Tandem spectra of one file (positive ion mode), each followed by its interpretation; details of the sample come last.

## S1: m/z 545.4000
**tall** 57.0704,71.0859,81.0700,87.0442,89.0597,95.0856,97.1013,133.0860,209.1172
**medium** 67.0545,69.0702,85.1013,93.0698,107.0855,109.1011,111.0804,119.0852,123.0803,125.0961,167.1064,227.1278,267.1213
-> Fragments with one fitting formula: 119.0852 C9H11+, 109.1011 C8H13+, 107.0855 C8H11+, 97.1013 C7H13+, 95.0856 C7H11+, 93.0698 C7H9+, 89.0597 C4H9O2+, 87.0442 C4H7O2+, 85.1013 C6H13+, 81.0700 C6H9+, 71.0859 C5H11+, 69.0702 C5H9+, 67.0545 C5H7+, 57.0704 C4H9+. Often a marker: 89.0597 (polyethylene glycol unit); isomers are possible. Retention time: 4.8 min.

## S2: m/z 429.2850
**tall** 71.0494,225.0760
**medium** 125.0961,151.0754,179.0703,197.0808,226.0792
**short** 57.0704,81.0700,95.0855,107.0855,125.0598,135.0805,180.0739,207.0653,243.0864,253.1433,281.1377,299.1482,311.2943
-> C23H41O7+; most likely C23H40O7 as [M+H]+. No structure assigned. Retention time: 4.8 min.
Peak assignments: 57.0704 C4H9+; 71.0494 C4H7O+; 81.0700 C6H9+; 95.0855 C7H11+; 107.0855 C8H11+; 135.0805 C9H11O+; 151.0754 C9H11O2+; 179.0703 C10H11O3+; 197.0808 C10H13O4+; 207.0653 C11H11O4+; 225.0760 C11H13O5+; 243.0864 C11H15O6+; 253.1433 C14H21O4+; 299.1482 C15H23O6+; 311.2943 C20H39O2+

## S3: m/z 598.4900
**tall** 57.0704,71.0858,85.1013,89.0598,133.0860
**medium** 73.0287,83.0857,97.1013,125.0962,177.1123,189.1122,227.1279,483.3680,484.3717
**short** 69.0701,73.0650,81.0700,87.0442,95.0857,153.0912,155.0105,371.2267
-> [M+NH4]+ of C31H64O9; a weak lead is CCCCCCCCCCCCCCCOCCOCCOCCOCCOCCOCCOCCOCCO or something close to it. Class: Organooxygen compounds. Retention time: 4.9 min.
Peak assignments: 57.0704 C4H9+; 69.0701 C5H9+; 71.0858 C5H11+; 73.0287 C3H5O2+; 73.0650 C4H9O+; 81.0700 C6H9+; 83.0857 C6H11+; 85.1013 C6H13+; 87.0442 C4H7O2+; 95.0857 C7H11+; 97.1013 C7H13+; 153.0912 C9H13O2+; 189.1122 C9H17O4+; 227.1279 C12H19O4+; 371.2267 C16H35O9+
Candidates for C31H64O9 [M+NH4]+, with the chance of each: CCCCCCCCCCCCCCCOCCOCCOCCOCCOCCOCCOCCOCCO (0.61); not listed (0.39)

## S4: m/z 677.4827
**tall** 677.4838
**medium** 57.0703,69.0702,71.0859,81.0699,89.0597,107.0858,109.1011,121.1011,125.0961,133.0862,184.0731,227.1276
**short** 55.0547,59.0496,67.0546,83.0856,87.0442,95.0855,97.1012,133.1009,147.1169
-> Formula candidates: C36H69O11+, score 0.32. Fragments with one fitting formula: 147.1169 C11H15+, 133.1009 C10H13+, 109.1011 C8H13+, 107.0858 C8H11+, 97.1012 C7H13+, 95.0855 C7H11+, 89.0597 C4H9O2+, 87.0442 C4H7O2+, 83.0856 C6H11+, 81.0699 C6H9+, 71.0859 C5H11+, 69.0702 C5H9+, 67.0546 C5H7+, 59.0496 C3H7O+, 57.0703 C4H9+, 55.0547 C4H7+. Often a marker: 89.0597 (polyethylene glycol unit); isomers are possible. Retention time: 4.8 min.

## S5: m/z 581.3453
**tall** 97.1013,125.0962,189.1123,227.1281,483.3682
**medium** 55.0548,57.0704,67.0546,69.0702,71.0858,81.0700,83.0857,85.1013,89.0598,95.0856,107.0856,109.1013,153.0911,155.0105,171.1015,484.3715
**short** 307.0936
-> Likely the lipid PA 25:1;O2 (C28H53O10P, [M+H]+). Retention time: 4.9 min.
Peak assignments: 55.0548 C4H7+; 57.0704 C4H9+; 67.0546 C5H7+; 69.0702 C5H9+; 71.0858 C5H11+; 81.0700 C6H9+; 83.0857 C6H11+; 85.1013 C6H13+; 89.0598 C4H9O2+; 95.0856 C7H11+; 97.1013 C7H13+; 107.0856 C8H11+; 109.1013 C8H13+; 153.0911 C9H13O2+; 155.0105 C3H8O5P+; 171.1015 C9H15O3+; 189.1123 C9H17O4+; 227.1281 C12H19O4+; 307.0936 C12H20O7P+; 483.3682 C28H51O6+ (H3PO4 lost)

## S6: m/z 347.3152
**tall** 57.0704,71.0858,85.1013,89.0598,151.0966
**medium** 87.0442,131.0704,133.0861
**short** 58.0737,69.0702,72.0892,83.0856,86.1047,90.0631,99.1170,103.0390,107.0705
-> [M+H]+ of C20H42O4; a weak lead is 2-[2-(2-tetradecoxyethoxy)ethoxy]ethanol, CCCCCCCCCCCCCCOCCOCCOCCO or something close to it. Retention time: 4.8 min.
Peak assignments: 57.0704 C4H9+; 69.0702 C5H9+; 71.0858 C5H11+; 85.1013 C6H13+; 87.0442 C4H7O2+; 99.1170 C7H15+; 107.0705 C4H11O3+; 131.0704 C6H11O3+; 151.0966 C6H15O4+
Candidates for C20H42O4 [M+H]+, with the chance of each: 2-[2-(2-tetradecoxyethoxy)ethoxy]ethanol, CCCCCCCCCCCCCCOCCOCCOCCO (0.70); not listed (0.30)

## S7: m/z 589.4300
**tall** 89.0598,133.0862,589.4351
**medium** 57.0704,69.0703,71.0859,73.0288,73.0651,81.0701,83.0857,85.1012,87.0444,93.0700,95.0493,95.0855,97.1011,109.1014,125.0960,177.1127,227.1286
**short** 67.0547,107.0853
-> Formula candidates: C32H61O9+, score 0.44. Fragments with one fitting formula: 109.1014 C8H13+, 107.0853 C8H11+, 97.1011 C7H13+, 95.0855 C7H11+, 93.0700 C7H9+, 89.0598 C4H9O2+, 87.0444 C4H7O2+, 85.1012 C6H13+, 83.0857 C6H11+, 81.0701 C6H9+, 73.0651 C4H9O+, 73.0288 C3H5O2+, 71.0859 C5H11+, 69.0703 C5H9+, 67.0547 C5H7+, 57.0704 C4H9+. Often a marker: 89.0598 (polyethylene glycol unit); isomers are possible. Retention time: 4.8 min.

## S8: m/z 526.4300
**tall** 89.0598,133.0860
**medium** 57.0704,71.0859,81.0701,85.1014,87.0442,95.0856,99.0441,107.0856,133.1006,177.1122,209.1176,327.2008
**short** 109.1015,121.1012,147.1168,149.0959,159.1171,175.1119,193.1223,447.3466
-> C27H60NO8+; most likely C27H56O8 as [M+NH4]+. No structure assigned. Retention time: 4.9 min.
Peak assignments: 57.0704 C4H9+; 71.0859 C5H11+; 81.0701 C6H9+; 85.1014 C6H13+; 87.0442 C4H7O2+; 95.0856 C7H11+; 99.0441 C5H7O2+; 107.0856 C8H11+; 109.1015 C8H13+; 133.1006 C10H13+; 147.1168 C11H15+; 149.0959 C10H13O+; 159.1171 C12H15+; 175.1119 C12H15O+; 193.1223 C12H17O2+; 209.1176 C12H17O3+; 327.2008 C14H31O8+
Candidates for C27H56O8 [M+NH4]+, with the chance of each: CCCCCCCCCCCCCOCCOCCOCCOCCOCCOCCOCCO (0.26); CC(C)CCCCCCCCCCOCCOCCOCCOCCOCCOCCOCCO (0.10); not listed (0.64)

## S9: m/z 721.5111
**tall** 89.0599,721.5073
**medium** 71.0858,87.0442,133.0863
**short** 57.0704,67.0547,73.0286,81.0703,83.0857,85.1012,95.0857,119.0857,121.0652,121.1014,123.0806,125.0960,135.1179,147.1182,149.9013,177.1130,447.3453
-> Formula candidates: C38H73O12+, score 0.22. Fragments with one fitting formula: 135.1179 C10H15+, 121.0652 C8H9O+, 119.0857 C9H11+, 95.0857 C7H11+, 89.0599 C4H9O2+, 87.0442 C4H7O2+, 85.1012 C6H13+, 83.0857 C6H11+, 81.0703 C6H9+, 73.0286 C3H5O2+, 71.0858 C5H11+, 67.0547 C5H7+, 57.0704 C4H9+. Often a marker: 89.0599 (polyethylene glycol unit); isomers are possible. Retention time: 4.8 min.

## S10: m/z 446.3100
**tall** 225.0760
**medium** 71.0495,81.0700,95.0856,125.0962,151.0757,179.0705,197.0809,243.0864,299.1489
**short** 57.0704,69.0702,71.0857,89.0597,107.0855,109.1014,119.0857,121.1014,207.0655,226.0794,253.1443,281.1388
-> C23H44NO7+; most likely C23H40O7 as [M+NH4]+. No structure assigned. Retention time: 4.9 min.
Peak assignments: 57.0704 C4H9+; 69.0702 C5H9+; 71.0495 C4H7O+; 71.0857 C5H11+; 81.0700 C6H9+; 89.0597 C4H9O2+; 95.0856 C7H11+; 107.0855 C8H11+; 109.1014 C8H13+; 119.0857 C9H11+; 151.0757 C9H11O2+; 179.0705 C10H11O3+; 197.0809 C10H13O4+; 207.0655 C11H11O4+; 225.0760 C11H13O5+; 243.0864 C11H15O6+

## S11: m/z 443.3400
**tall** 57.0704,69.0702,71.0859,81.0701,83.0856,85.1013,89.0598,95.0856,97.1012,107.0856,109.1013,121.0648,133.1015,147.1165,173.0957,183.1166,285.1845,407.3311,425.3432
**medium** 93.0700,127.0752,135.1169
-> Fragments with one fitting formula: 147.1165 C11H15+, 135.1169 C10H15+, 133.1015 C10H13+, 109.1013 C8H13+, 107.0856 C8H11+, 97.1012 C7H13+, 95.0856 C7H11+, 93.0700 C7H9+, 89.0598 C4H9O2+, 85.1013 C6H13+, 83.0856 C6H11+, 81.0701 C6H9+, 71.0859 C5H11+, 69.0702 C5H9+, 57.0704 C4H9+. Often a marker: 89.0598 (polyethylene glycol unit); isomers are possible. Retention time: 4.9 min.

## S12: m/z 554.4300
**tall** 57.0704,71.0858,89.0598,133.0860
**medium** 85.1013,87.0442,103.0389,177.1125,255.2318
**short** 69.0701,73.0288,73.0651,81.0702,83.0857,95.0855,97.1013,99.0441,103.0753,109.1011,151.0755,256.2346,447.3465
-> Fragments with one fitting formula: 109.1011 C8H13+, 103.0389 C4H7O3+, 97.1013 C7H13+, 95.0855 C7H11+, 89.0598 C4H9O2+, 87.0442 C4H7O2+, 85.1013 C6H13+, 83.0857 C6H11+, 81.0702 C6H9+, 73.0288 C3H5O2+, 71.0858 C5H11+, 69.0701 C5H9+, 57.0704 C4H9+. Often a marker: 89.0598 (polyethylene glycol unit); isomers are possible. Retention time: 4.8 min.

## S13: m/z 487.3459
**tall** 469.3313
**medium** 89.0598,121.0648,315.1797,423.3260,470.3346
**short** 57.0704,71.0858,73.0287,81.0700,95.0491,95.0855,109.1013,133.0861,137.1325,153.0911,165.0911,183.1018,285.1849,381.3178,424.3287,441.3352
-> Tentative composition C26H48NO7+. What was isolated is the M+1 isotope of that ion. Retention time: 4.8 min.

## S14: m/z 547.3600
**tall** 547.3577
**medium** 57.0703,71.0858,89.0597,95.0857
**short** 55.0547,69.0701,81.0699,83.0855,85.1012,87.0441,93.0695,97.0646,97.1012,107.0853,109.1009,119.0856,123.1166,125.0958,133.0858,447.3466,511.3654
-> C30H52NaO7+; most likely C30H52O7 as [M+Na]+. No structure assigned. This scan alone may not settle the call. Retention time: 4.8 min.
Peak assignments: 55.0547 C4H7+; 57.0703 C4H9+; 69.0701 C5H9+; 71.0858 C5H11+; 81.0699 C6H9+; 83.0855 C6H11+; 85.1012 C6H13+; 87.0441 C4H7O2+; 93.0695 C7H9+; 95.0857 C7H11+; 97.0646 C6H9O+; 97.1012 C7H13+; 107.0853 C8H11+; 109.1009 C8H13+; 119.0856 C9H11+; 123.1166 C9H15+; 511.3654 C29H51O7+ (CHNa lost); 547.3577 precursor

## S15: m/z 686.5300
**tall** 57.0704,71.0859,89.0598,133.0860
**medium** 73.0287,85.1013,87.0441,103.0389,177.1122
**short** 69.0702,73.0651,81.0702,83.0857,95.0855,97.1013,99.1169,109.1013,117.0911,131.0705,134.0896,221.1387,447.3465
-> Fragments with one fitting formula: 103.0389 C4H7O3+, 97.1013 C7H13+, 89.0598 C4H9O2+, 87.0441 C4H7O2+, 85.1013 C6H13+, 73.0287 C3H5O2+, 71.0859 C5H11+, 69.0702 C5H9+, 57.0704 C4H9+. Often a marker: 89.0598 (polyethylene glycol unit); isomers are possible. Retention time: 4.8 min.

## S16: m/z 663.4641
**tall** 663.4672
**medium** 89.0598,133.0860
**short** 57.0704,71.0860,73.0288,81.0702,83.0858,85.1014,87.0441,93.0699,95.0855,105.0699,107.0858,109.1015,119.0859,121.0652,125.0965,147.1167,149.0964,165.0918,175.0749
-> C33H68NaO11+; most likely C33H68O11 as [M+Na]+. No structure assigned. Another ion of the same compound would help confirm this. Retention time: 4.8 min.
Peak assignments: 57.0704 C4H9+; 71.0860 C5H11+; 73.0288 C3H5O2+; 81.0702 C6H9+; 83.0858 C6H11+; 85.1014 C6H13+; 87.0441 C4H7O2+; 89.0598 C4H9O2+; 93.0699 C7H9+; 95.0855 C7H11+; 105.0699 C8H9+; 107.0858 C8H11+; 109.1015 C8H13+; 119.0859 C9H11+; 121.0652 C8H9O+; 133.0860 C6H13O3+; 147.1167 C11H15+; 149.0964 C10H13O+; 165.0918 C10H13O2+; 175.0749 C11H11O2+; 663.4672 precursor

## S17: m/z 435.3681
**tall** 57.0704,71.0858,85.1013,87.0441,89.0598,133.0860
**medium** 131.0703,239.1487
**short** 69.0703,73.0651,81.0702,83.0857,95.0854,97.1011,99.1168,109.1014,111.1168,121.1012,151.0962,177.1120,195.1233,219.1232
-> [M+H]+ of C24H50O6; a weak lead is CCCCCCCCCCCCCCOCCOCCOCCOCCOCCO or something close to it. Class: Organooxygen compounds. Retention time: 4.8 min.
Peak assignments: 57.0704 C4H9+; 69.0703 C5H9+; 71.0858 C5H11+; 73.0651 C4H9O+; 81.0702 C6H9+; 83.0857 C6H11+; 85.1013 C6H13+; 87.0441 C4H7O2+; 95.0854 C7H11+; 97.1011 C7H13+; 99.1168 C7H15+; 109.1014 C8H13+; 111.1168 C8H15+; 131.0703 C6H11O3+; 151.0962 C6H15O4+; 195.1233 C8H19O5+; 219.1232 C10H19O5+; 239.1487 C10H23O6+
Candidates for C24H50O6 [M+H]+, with the chance of each: CCCCCCCCCCCCCCOCCOCCOCCOCCOCCO (0.51); not listed (0.49)

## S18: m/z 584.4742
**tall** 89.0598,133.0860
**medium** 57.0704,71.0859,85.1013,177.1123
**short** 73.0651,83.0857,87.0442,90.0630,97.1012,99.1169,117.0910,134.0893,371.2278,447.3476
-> [M+NH4]+ of C30H62O9; a weak lead is CCCCCCCCCCCCCCOCCOCCOCCOCCOCCOCCOCCOCCO or something close to it. Retention time: 4.9 min.
Peak assignments: 57.0704 C4H9+; 71.0859 C5H11+; 73.0651 C4H9O+; 85.1013 C6H13+; 87.0442 C4H7O2+; 89.0598 C4H9O2+; 117.0910 C6H13O2+; 133.0860 C6H13O3+; 177.1123 C8H17O4+; 371.2278 C16H35O9+
Candidates for C30H62O9 [M+NH4]+, with the chance of each: CCCCCCCCCCCCCCOCCOCCOCCOCCOCCOCCOCCOCCO (0.51); not listed (0.49)

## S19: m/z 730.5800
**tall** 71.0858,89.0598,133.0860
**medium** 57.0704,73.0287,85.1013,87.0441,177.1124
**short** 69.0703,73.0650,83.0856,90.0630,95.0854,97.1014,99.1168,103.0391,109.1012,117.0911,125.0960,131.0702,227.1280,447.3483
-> Formula candidates: C41H80NO9+, score 0.32. Fragments with one fitting formula: 103.0391 C4H7O3+, 99.1168 C7H15+, 97.1014 C7H13+, 89.0598 C4H9O2+, 87.0441 C4H7O2+, 85.1013 C6H13+, 83.0856 C6H11+, 73.0287 C3H5O2+, 71.0858 C5H11+, 57.0704 C4H9+. Often a marker: 89.0598 (polyethylene glycol unit); isomers are possible. Retention time: 4.8 min.

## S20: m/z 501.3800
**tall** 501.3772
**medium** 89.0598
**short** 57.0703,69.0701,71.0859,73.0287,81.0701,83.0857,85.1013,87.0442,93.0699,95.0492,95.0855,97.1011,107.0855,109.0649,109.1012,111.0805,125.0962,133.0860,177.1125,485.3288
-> Fragments with one fitting formula: 109.1012 C8H13+, 107.0855 C8H11+, 97.1011 C7H13+, 95.0855 C7H11+, 93.0699 C7H9+, 89.0598 C4H9O2+, 87.0442 C4H7O2+, 85.1013 C6H13+, 83.0857 C6H11+, 81.0701 C6H9+, 73.0287 C3H5O2+, 71.0859 C5H11+, 69.0701 C5H9+, 57.0703 C4H9+. Often a marker: 89.0598 (polyethylene glycol unit); isomers are possible. Retention time: 4.8 min.

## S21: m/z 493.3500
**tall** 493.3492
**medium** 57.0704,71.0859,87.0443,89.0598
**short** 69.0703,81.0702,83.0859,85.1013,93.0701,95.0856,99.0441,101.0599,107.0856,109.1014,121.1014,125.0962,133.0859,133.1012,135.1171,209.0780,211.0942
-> Formula candidates: C27H50NaO6+, score 0.18. Fragments with one fitting formula: 135.1171 C10H15+, 133.1012 C10H13+, 109.1014 C8H13+, 107.0856 C8H11+, 95.0856 C7H11+, 93.0701 C7H9+, 89.0598 C4H9O2+, 87.0443 C4H7O2+, 85.1013 C6H13+, 83.0859 C6H11+, 81.0702 C6H9+, 71.0859 C5H11+, 69.0703 C5H9+, 57.0704 C4H9+. Often a marker: 89.0598 (polyethylene glycol unit); isomers are possible. Retention time: 4.9 min.

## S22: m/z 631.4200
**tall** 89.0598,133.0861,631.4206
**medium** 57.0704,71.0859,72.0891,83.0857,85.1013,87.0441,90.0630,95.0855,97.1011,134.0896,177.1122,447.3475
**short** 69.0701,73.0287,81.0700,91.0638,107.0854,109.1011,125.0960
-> Formula candidates: C37H59O8+, score 0.27. Fragments with one fitting formula: 109.1011 C8H13+, 107.0854 C8H11+, 97.1011 C7H13+, 95.0855 C7H11+, 89.0598 C4H9O2+, 87.0441 C4H7O2+, 85.1013 C6H13+, 83.0857 C6H11+, 81.0700 C6H9+, 73.0287 C3H5O2+, 71.0859 C5H11+, 69.0701 C5H9+, 57.0704 C4H9+. Often a marker: 89.0598 (polyethylene glycol unit); isomers are possible. Retention time: 4.8 min.

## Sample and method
Source: Homo sapiens
Instrument: Q Exactive
Study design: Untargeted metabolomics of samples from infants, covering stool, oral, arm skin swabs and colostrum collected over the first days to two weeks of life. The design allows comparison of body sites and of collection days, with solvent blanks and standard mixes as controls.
Extract: ethanol-water (9:1)
Method: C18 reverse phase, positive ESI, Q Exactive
Material: oral cavity swab
Time: day 3
